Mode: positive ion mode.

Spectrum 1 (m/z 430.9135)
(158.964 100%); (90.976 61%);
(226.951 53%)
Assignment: Reads as salt cluster ion (C6H6O12Na7+). It comes off at 34 s.

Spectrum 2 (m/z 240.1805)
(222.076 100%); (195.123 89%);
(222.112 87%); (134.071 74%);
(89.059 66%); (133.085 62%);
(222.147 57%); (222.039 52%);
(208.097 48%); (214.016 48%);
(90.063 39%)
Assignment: Tentative composition C10H26NO5+. It comes off at 40 s.

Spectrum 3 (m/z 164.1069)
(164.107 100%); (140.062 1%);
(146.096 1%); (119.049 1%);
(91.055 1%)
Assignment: Likely formula C10H13NO ([M+H]+, ion C10H14NO+). It comes off at 43 s.
Fragment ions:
- 91.055: C7H7+ (loss of C3H7NO)
- 119.049: C8H7O+ (loss of C2H7N)
- 146.096: C10H12N+ (loss of H2O)
- 164.107: C10H14NO+ precursor
Structure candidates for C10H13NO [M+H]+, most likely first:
- Methcathinone, CNC(C)C(=O)c1ccccc1 0.11
- something else 0.89

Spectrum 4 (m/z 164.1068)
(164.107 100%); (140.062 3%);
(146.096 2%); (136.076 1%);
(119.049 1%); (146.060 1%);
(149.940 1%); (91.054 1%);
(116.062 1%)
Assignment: Likely formula C10H13NO ([M+H]+, ion C10H14NO+). It comes off at 44 s.
Fragment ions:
- 91.054: C7H7+ (loss of C3H7NO)
- 116.062: C9H8+•
- 119.049: C8H7O+ (loss of C2H7N)
- 136.076: C8H10NO+ (loss of C2H4)
- 146.096: C10H12N+ (loss of H2O)
- 164.107: C10H14NO+ precursor

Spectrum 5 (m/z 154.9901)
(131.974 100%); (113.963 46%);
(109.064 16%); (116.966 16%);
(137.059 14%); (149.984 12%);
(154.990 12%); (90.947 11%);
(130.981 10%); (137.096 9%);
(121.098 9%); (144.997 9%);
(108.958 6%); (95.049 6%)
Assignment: Likely inorganic or metal-containing ion. It comes off at 45 s.

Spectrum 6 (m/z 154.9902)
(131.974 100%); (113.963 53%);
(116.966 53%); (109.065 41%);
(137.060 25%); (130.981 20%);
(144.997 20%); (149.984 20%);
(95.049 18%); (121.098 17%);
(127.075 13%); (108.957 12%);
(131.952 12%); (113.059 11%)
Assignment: Reads as iron adduct ion (FeC4H7N2O+). This scan alone may not settle the call. It comes off at 47 s.

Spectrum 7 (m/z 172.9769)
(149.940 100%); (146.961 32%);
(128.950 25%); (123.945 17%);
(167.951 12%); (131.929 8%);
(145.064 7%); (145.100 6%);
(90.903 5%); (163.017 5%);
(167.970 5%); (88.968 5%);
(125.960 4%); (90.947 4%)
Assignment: Likely inorganic or metal-containing ion. It comes off at 51 s.

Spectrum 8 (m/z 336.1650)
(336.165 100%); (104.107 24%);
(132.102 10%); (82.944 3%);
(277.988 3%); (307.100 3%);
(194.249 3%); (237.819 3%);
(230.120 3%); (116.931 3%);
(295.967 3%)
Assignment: By mass alone: 132.102 C6H14NO2+, 104.107 C5H14NO+. Commonly read as 104.107 (choline), though other structures fit. Ranked ion formulas (unconfirmed): C14H26NO8+ (38% of fragment height). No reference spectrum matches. It comes off at 52 s.

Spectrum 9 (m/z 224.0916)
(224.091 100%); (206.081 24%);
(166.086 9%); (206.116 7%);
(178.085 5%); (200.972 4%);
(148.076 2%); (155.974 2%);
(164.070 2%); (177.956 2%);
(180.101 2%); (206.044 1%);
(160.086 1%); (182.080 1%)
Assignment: Likely formula C11H13NO4 ([M+H]+, ion C11H14NO4+). It comes off at 54 s.
Fragment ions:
- 148.076: C9H10NO+ (loss of C2H4O3)
- 164.070: C9H10NO2+ (loss of C2H4O2)
- 166.086: C9H12NO2+ (loss of C2H2O2)
- 178.085: C10H12NO2+ (loss of CH2O2)
- 180.101: C10H14NO2+ (loss of CO2)
- 182.080: C9H12NO3+ (loss of C2H2O)
- 206.081: C11H12NO3+ (loss of H2O)
- 224.091: C11H14NO4+ precursor

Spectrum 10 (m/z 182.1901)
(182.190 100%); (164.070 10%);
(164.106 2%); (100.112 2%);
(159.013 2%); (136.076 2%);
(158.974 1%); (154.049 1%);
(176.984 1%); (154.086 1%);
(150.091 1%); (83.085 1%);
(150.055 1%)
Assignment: Tentative composition C12H24N+. It comes off at 57 s.

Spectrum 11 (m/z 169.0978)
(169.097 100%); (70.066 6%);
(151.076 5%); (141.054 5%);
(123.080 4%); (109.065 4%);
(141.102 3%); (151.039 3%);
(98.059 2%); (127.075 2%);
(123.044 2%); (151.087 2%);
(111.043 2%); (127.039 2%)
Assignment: Likely formula C8H12N2O2 ([M+H]+, ion C8H13N2O2+). It comes off at 65 s.
Fragment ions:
- 70.066: C4H8N+ (loss of C4H5NO2)
- 98.059: C5H8NO+ (loss of C3H5NO)
- 109.065: C7H9O+ (loss of CH4N2O)
- 111.043: C6H7O2+ (loss of C2H6N2)
- 123.044: C7H7O2+ (loss of CH6N2)
- 127.075: C7H11O2+ (loss of CH2N2)
- 141.102: C7H13N2O+ (loss of CO)
- 151.087: C8H11N2O+ (loss of H2O)
- 169.097: C8H13N2O2+ precursor
Structure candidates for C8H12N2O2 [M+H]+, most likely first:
- Cyclo(-Ala-Pro), CC1N=C(O)C2CCCN2C1=O 0.49
- COC1=NCC(=O)N2CCCC12 0.03
- something else 0.48

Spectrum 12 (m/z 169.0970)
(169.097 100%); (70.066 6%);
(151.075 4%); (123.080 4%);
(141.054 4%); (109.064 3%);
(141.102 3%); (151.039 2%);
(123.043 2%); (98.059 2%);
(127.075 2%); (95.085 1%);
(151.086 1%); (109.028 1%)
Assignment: Likely formula C8H12N2O2 ([M+H]+, ion C8H13N2O2+). It comes off at 66 s.
Fragment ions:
- 70.066: C4H8N+ (loss of C4H5NO2)
- 95.085: C7H11+ (loss of CH2N2O2)
- 98.059: C5H8NO+ (loss of C3H5NO)
- 109.028: C6H5O2+ (loss of C2H8N2)
- 109.064: C7H9O+ (loss of CH4N2O)
- 123.043: C7H7O2+ (loss of CH6N2)
- 127.075: C7H11O2+ (loss of CH2N2)
- 141.102: C7H13N2O+ (loss of CO)
- 151.086: C8H11N2O+ (loss of H2O)
- 169.097: C8H13N2O2+ precursor
Structure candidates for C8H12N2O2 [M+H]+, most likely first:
- Cyclo(-Ala-Pro), CC1N=C(O)C2CCCN2C1=O 0.47
- something else 0.53

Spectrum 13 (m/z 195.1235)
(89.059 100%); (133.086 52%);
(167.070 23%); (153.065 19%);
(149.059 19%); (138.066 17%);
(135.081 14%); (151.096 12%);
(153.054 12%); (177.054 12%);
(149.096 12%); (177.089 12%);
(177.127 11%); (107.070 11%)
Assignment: By mass alone: 149.096 C10H13O+, 135.081 C9H11O+, 133.086 C6H13O3+, 107.070 C4H11O3+, 89.059 C4H9O2+. Commonly read as 133.086 (polyethylene glycol unit), 89.059 (polyethylene glycol unit), though other structures fit. No formula scored well. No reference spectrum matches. It comes off at 67 s.

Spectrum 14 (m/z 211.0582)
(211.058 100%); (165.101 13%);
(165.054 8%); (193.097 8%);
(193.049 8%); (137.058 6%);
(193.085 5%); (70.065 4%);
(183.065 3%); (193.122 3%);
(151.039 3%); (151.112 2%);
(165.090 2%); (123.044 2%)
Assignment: Neutral losses: C2H2O3 to 137.058. By mass alone: 123.044 C7H7O2+. No formula scored well. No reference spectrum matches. It comes off at 69 s.

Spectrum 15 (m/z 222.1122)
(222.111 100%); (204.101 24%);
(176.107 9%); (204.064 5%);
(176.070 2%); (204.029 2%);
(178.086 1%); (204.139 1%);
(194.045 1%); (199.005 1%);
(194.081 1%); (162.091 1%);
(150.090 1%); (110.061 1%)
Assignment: Likely formula C12H15NO3 ([M+H]+, ion C12H16NO3+). It comes off at 70 s.
Fragment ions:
- 176.070: C10H10NO2+ (loss of C2H6O)
- 176.107: C11H14NO+ (loss of CH2O2)
- 178.086: C10H12NO2+ (loss of C2H4O)
- 194.081: C10H12NO3+ (loss of C2H4)
- 204.101: C12H14NO2+ (loss of H2O)
- 222.111: C12H16NO3+ precursor

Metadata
Source given for the study: environmental samples
Instrument: LTQ Orbitrap Elite
Material: sea spray aerosol on filter
Data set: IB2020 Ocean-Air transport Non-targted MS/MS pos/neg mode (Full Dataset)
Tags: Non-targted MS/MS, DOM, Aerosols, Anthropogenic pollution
